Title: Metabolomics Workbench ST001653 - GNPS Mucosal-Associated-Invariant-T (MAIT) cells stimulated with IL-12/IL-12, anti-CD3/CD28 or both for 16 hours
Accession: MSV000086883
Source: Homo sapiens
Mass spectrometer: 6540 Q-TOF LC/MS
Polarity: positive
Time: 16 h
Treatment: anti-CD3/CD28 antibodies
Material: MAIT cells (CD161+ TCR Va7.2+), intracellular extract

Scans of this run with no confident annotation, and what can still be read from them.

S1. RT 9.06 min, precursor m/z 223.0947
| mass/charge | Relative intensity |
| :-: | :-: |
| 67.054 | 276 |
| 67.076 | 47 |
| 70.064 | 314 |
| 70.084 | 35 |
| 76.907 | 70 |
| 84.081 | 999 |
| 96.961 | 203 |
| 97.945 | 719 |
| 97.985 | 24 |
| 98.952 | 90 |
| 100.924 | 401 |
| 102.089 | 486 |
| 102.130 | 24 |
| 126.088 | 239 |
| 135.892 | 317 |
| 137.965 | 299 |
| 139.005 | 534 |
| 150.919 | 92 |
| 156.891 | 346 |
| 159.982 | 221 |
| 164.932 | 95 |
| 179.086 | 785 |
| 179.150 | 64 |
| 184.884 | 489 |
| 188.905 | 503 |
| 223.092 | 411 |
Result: Low-mass fragments fit 84.081 C5H10N+, 67.054 C5H7+.

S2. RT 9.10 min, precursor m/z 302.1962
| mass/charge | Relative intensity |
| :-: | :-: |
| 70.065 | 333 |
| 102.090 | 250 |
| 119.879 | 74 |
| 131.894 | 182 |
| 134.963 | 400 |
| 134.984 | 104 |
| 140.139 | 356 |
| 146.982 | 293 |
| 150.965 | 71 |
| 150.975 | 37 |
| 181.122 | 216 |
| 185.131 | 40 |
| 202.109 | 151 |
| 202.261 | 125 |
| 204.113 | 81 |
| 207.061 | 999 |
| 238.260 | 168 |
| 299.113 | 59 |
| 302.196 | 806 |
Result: Tentative composition C15H28NO5+. The call may need more than this one scan. Much of the strong signal is not assigned to this ion.

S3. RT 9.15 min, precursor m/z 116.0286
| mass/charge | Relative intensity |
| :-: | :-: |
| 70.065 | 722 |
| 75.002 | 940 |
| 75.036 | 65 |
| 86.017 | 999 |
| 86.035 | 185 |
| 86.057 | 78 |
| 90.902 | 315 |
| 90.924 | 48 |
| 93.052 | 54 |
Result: Losses from the precursor: CH2O to 86.017.
